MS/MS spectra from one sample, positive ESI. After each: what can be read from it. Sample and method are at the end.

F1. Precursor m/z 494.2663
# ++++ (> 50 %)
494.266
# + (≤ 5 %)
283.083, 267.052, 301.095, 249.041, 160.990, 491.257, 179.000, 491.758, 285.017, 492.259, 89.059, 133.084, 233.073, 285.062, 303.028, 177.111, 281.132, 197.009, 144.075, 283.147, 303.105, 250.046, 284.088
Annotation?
Small ions: 144.075 C5H10N3O2+, 89.059 C4H9O2+. Often a marker: 89.059 (polyethylene glycol unit); isomers are possible. tR 3.8 min.

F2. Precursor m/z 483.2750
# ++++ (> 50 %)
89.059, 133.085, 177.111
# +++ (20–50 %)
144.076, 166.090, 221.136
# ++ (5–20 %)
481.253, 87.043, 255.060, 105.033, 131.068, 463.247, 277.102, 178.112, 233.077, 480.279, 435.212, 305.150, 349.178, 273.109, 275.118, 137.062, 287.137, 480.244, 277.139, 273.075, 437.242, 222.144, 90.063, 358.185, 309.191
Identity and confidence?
Small ions: 89.059 C4H9O2+, 87.043 C4H7O2+. Often a marker: 89.059 (polyethylene glycol unit); isomers are possible. tR 3.8 min.

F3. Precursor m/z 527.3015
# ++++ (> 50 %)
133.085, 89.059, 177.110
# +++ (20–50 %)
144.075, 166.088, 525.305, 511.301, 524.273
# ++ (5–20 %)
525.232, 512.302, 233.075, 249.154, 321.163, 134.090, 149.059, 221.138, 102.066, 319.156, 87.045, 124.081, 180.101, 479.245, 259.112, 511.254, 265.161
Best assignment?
Small ions: 89.059 C4H9O2+, 87.045 C4H7O2+. Often a marker: 89.059 (polyethylene glycol unit); isomers are possible. tR 3.9 min.

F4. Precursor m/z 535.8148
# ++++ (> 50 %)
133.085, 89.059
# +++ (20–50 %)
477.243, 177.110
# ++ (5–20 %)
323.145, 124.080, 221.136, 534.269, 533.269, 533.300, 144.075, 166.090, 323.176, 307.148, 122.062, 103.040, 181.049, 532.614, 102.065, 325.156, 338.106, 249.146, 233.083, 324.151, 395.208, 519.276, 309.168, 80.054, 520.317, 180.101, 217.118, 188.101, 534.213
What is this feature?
Small ions: 144.075 C5H10N3O2+, 89.059 C4H9O2+. Often a marker: 89.059 (polyethylene glycol unit); isomers are possible. tR 3.9 min.

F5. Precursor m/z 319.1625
# ++++ (> 50 %)
148.074 [C9H10NO+ loss of C8H13NO3]
# +++ (20–50 %)
166.084 [C9H12NO2+ loss of C8H11NO2], 194.079, 150.090 [C9H12NO+ loss of C8H11NO3], 108.080 [C7H10N+], 168.099
# ++ (5–20 %)
126.091 [C7H12NO+ loss of C10H11NO3], 178.084, 136.074 [C8H10NO+ loss of C9H13NO3], 176.069, 134.093, 319.160, 148.110, 317.187, 135.067 [C5H11O4+ loss of C12H12N2], 149.075, 107.087 [C8H11+], 302.206, 134.060 [C8H8NO+ loss of C9H15NO3], 275.173 [C16H23N2O2+ loss of CO2], 106.065 [C7H8N+], 137.096 [C9H13O+ loss of C8H10N2O3], 303.211, 233.168 [C14H21N2O+ loss of C3H2O3], 195.083, 286.156, 121.087 [C5H13O3+ loss of C12H10N2O], 132.079 [C9H10N+ loss of C8H13NO4], 110.059 [C6H8NO+], 167.088, 201.100, 273.159 [C16H21N2O2+ loss of CH2O2], 299.174, 189.129 [C13H17O+ loss of C4H6N2O3], 117.070 [C9H9+], 124.076 [C7H10NO+ loss of C10H13NO3]
Which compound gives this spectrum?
C17H23N2O4+; most likely C17H22N2O4 as [M+H]+. No structure assigned. (p = 0.78). tR 3.9 min.

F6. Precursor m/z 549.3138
# ++++ (> 50 %)
133.085 [C6H13O3+], 337.101 [C9H21O13+], 89.059 [C4H9O2+], 144.076, 177.111 [C8H17O4+]
# +++ (20–50 %)
233.079 [C13H13O4+], 547.292
# ++ (5–20 %)
166.089, 221.135 [C17H17+], 178.115, 338.106, 277.097, 546.286, 343.160 [C13H27O10+], 249.146 [C15H21O3+], 375.195, 134.088, 183.113, 278.107, 265.159 [C19H21O+], 303.165, 533.310, 295.151, 323.181, 525.285, 351.133, 391.191, 337.190, 217.091, 355.040, 188.100
Annotation?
Ion formula probably C23H49O14+. This scan alone may not settle the call. (p = 0.73). tR 3.9 min.
Candidates for C23H48O14 [M+H]+, with the chance of each: 0.11 OCCOCCOCCOCCOCCOC(CO)(CO)OCCOCCOCCOCCOCCO; 0.89 not listed

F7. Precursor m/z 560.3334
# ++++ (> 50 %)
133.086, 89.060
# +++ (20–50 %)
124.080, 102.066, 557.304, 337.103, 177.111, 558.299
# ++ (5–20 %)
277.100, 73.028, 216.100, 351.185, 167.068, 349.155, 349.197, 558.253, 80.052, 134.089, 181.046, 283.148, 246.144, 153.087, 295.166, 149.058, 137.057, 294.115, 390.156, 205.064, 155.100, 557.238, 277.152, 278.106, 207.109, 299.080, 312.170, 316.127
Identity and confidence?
Small ions: 89.060 C4H9O2+, 73.028 C3H5O2+. Often a marker: 89.060 (polyethylene glycol unit); isomers are possible. tR 3.9 min.

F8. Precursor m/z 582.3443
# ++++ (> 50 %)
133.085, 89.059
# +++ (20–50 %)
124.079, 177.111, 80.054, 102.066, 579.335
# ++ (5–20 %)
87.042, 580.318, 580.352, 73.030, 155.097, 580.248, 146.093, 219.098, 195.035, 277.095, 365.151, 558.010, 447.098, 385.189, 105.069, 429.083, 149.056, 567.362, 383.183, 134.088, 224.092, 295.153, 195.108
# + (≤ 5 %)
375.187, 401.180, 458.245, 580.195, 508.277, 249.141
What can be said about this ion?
Small ions: 89.059 C4H9O2+, 87.042 C4H7O2+, 73.030 C3H5O2+. Often a marker: 89.059 (polyethylene glycol unit); isomers are possible. tR 4.0 min.

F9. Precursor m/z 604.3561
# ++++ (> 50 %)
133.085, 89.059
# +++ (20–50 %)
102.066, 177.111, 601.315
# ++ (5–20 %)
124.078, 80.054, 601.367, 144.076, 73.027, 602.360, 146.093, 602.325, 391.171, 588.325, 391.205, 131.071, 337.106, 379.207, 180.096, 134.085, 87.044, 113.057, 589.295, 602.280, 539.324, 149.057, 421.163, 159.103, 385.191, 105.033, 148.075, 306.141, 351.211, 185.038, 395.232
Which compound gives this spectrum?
Small ions: 89.059 C4H9O2+, 87.044 C4H7O2+, 73.027 C3H5O2+. Often a marker: 89.059 (polyethylene glycol unit); isomers are possible. tR 4.0 min.

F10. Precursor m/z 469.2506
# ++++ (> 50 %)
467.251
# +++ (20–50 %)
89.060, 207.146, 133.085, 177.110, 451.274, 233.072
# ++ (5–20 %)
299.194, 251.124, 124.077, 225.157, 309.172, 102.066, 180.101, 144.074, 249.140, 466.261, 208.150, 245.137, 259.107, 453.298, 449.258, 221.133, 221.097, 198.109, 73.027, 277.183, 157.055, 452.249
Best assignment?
Small ions: 124.077 C7H10NO+, 89.060 C4H9O2+, 73.027 C3H5O2+. Often a marker: 89.060 (polyethylene glycol unit); isomers are possible. tR 4.1 min.

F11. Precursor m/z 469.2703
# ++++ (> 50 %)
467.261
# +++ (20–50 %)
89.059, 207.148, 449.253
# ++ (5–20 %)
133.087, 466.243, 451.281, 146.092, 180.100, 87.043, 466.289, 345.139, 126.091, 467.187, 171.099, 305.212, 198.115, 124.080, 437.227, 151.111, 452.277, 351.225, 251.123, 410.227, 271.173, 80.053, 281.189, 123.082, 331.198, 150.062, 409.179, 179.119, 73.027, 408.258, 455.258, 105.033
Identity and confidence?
Small ions: 89.059 C4H9O2+, 87.043 C4H7O2+, 73.027 C3H5O2+. Often a marker: 89.059 (polyethylene glycol unit); isomers are possible. tR 4.1 min.

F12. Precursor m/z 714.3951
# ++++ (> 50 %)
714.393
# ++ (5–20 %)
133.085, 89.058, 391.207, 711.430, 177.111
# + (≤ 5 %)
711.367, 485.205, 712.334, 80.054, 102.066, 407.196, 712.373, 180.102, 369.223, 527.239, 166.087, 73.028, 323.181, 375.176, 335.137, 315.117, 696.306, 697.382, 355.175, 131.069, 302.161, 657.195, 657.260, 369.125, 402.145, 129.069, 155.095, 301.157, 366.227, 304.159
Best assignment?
Small ions: 89.058 C4H9O2+, 73.028 C3H5O2+. Often a marker: 89.058 (polyethylene glycol unit); isomers are possible. tR 4.1 min.

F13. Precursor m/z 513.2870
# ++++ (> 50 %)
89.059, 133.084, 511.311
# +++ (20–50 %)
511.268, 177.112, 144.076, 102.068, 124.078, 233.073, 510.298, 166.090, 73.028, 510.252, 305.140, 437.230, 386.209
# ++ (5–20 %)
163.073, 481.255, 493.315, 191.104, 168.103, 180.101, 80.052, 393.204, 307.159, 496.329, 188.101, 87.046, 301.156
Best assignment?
Small ions: 89.059 C4H9O2+, 73.028 C3H5O2+. Often a marker: 89.059 (polyethylene glycol unit); isomers are possible. tR 4.1 min.

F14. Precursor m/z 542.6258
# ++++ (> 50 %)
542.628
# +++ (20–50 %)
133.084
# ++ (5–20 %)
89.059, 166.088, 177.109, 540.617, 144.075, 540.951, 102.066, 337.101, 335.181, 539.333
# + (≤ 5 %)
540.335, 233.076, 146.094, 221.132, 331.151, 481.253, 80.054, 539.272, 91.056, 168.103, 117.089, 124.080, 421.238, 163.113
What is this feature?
Small ions: 144.075 C5H10N3O2+, 89.059 C4H9O2+. Often a marker: 89.059 (polyethylene glycol unit); isomers are possible. tR 4.2 min.

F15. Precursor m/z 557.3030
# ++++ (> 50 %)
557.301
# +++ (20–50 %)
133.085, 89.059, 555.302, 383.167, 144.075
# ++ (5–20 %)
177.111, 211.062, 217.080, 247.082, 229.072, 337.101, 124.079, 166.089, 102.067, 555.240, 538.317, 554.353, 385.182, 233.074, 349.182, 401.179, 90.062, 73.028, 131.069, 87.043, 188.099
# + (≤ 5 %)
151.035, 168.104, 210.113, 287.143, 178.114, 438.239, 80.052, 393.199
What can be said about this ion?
Small ions: 144.075 C5H10N3O2+, 89.059 C4H9O2+, 87.043 C4H7O2+, 73.028 C3H5O2+. Often a marker: 89.059 (polyethylene glycol unit); isomers are possible. tR 4.2 min.

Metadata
Organism: Homo sapiens
MS platform: maXis
Preparation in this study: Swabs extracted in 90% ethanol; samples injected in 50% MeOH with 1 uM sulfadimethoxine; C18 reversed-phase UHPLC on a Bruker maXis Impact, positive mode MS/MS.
Material: rectal swab
Treatment: after probiotic supplement
Method: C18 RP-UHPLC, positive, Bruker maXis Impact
Clinical group: pregnant
Data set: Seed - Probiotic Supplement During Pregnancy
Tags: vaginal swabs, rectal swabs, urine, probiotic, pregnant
